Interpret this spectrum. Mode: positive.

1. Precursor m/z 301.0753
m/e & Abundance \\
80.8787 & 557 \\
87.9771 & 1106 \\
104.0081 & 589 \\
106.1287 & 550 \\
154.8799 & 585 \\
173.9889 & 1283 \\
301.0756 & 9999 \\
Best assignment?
Best ion formula, uncertain: C14H13N4O2S+. This scan alone may not settle the call. Retention 12.2 min.

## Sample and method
Source given for the study: environmental samples
MS platform: Q Exactive
Run details: method: C18 reverse phase, Q Exactive, positive ESI
Project: Lab ETNP 2017 and 2018
Keywords: DOM, marine metabolomes
Accession: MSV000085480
